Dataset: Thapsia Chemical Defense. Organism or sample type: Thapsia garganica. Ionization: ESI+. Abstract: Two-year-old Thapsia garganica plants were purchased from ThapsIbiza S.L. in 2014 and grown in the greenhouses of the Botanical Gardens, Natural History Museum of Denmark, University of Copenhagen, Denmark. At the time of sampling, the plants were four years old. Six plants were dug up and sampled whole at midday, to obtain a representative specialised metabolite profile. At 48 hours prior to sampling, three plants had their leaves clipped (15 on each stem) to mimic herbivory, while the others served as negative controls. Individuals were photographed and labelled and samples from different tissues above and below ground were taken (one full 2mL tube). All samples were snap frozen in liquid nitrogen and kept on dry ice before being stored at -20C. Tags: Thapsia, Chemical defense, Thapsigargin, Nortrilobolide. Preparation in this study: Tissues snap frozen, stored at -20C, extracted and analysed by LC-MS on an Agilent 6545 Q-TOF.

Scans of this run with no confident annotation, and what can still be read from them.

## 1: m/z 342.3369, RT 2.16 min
major, > 15 %: 57.069 [C4H9+], 43.054 [C3H7+], 71.085 [C5H11+], 283.263 [C18H35O2+], 85.101 [C6H13+], 55.054 [C4H7+], 41.038 [C3H5+], 73.028 [C3H5O2+]
minor, ≤ 15 %: 95.084, 69.070 [C5H9+]
Call: [M]+ of C21H44NO2; a weak lead is hexadecanoylcholine, CCCCCCCCCCCCCCCC(=O)OCC[N+](C)(C)C or something close to it.
Structure candidates for C21H44NO2 [M]+, most likely first: hexadecanoylcholine, CCCCCCCCCCCCCCCC(=O)OCC[N+](C)(C)C (0.55); other (0.45)

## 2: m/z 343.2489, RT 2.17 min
major, > 15 %: 43.054 [C3H7+], 57.069 [C4H9+], 69.069 [C5H9+], 55.054 [C4H7+], 41.038 [C3H5+], 178.026, 83.086 [C6H11+], 193.049, 93.070 [C7H9+], 71.085 [C5H11+]
Call: Best ion formula, uncertain: C19H35O5+. A better scan would help confirm this.

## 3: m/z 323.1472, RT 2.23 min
major, > 15 %: 55.018 [C3H3O+], 55.054 [C4H7+], 43.017 [C2H3O+]
minor, ≤ 15 %: 41.040, 209.026, 95.086 [C7H11+], 67.053 [C5H7+], 105.070 [C8H9+], 98.976, 132.086
Call: Best ion formula, uncertain: C15H24NaO6+. A better scan would help confirm this.
Structure candidates for C15H24O6 [M+Na]+, most likely first: 2-[2-(2-prop-2-enoyloxypropoxy)propoxy]propyl prop-2-enoate, C=CC(=O)OCC(C)OCC(C)OCC(C)OC(=O)C=C (0.25); C=CC(=O)OC(C)COCC(C)OCC(C)OC(=O)C=C (0.04); C=CC(=O)OCCOCC(C)(C)COCCOC(=O)C=C (0.03); other (0.68)

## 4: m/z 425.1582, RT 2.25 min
major, > 15 %: 381.167 [C21H26NaO5+], 321.146 [C19H22NaO3+], 425.158 [precursor]
minor, ≤ 15 %: 382.169, 353.175
Call: Best ion formula, uncertain: C22H26NaO7+. A better scan would help confirm this.

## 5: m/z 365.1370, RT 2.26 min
major, > 15 %: 67.054 [C5H7+], 159.080 [C11H11O+], 93.069, 95.086 [C7H11+], 106.073, 55.054 [C4H7+], 93.052, 119.084, 81.069 [C6H9+], 131.086 [C10H11+]
Call: Best ion formula, uncertain: C20H22NaO5+. Another ion of the same compound would help confirm this.

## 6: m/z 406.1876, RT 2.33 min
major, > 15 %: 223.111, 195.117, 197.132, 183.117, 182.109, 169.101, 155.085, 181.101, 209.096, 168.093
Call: Probably not a sample metabolite as such: calcium adduct ion, CaC17H34O8+.

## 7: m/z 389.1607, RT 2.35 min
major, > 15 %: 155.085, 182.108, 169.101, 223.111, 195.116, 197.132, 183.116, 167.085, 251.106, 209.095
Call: Probably not a sample metabolite as such: calcium adduct ion, CaC18H27N3O4+.

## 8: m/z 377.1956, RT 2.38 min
major, > 15 %: 197.132 [C15H17+], 211.147 [C16H19+], 271.169 [C18H23O2+], 239.143 [C17H19O+], 257.153 [C17H21O2+], 299.163 [C19H23O3+], 213.163 [C16H21+], 243.138 [C16H19O2+], 267.138 [C18H19O2+], 317.175 [C19H25O4+]
Call: Likely formula C21H28O6 ([M+H]+, ion C21H29O6+).

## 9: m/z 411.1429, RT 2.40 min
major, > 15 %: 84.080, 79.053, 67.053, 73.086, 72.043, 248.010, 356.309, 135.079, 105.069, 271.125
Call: By mass alone: 105.069 C8H9+, 67.053 C5H7+. No confident formula. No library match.

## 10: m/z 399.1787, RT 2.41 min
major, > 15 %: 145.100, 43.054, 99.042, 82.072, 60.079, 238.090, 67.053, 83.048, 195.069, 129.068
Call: Best ion formula, uncertain: C21H28NaO6+.

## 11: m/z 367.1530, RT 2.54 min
major, > 15 %: 295.167 [C18H24NaO2+], 323.162 [C19H24NaO3+], 367.151 [precursor]
minor, ≤ 15 %: 279.171 [C18H24NaO+], 241.083 [C13H14NaO3+]
Call: Best ion formula, uncertain: C20H24NaO5+.

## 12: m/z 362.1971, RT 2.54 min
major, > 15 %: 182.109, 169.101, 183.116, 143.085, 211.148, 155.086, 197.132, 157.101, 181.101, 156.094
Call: Probably not a sample metabolite as such: calcium adduct ion, CaC16H34O6+.

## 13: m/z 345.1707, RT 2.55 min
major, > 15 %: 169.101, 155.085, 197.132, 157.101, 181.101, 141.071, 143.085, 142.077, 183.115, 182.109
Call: Probably not a sample metabolite as such: calcium adduct ion, CaC17H27N3O2+.

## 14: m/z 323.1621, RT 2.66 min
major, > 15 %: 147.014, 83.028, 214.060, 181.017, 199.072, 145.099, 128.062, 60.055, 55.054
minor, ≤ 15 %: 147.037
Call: Best ion formula, uncertain: C19H24NaO3+. A better scan would help confirm this. Much of the strong signal is not assigned to this ion.

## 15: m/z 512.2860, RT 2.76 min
major, > 15 %: 157.101 [C12H13+], 171.116 [C13H15+], 133.101 [C10H13+], 142.078 [C11H10+•], 156.093 [C12H12+•], 199.111 [C14H15O+], 227.106 [C15H15O2+]
minor, ≤ 15 %: 181.102, 43.018 [C2H3O+], 145.101 [C11H13+]
Call: Likely formula C26H38O9 ([M+NH4]+, ion C26H42NO9+).
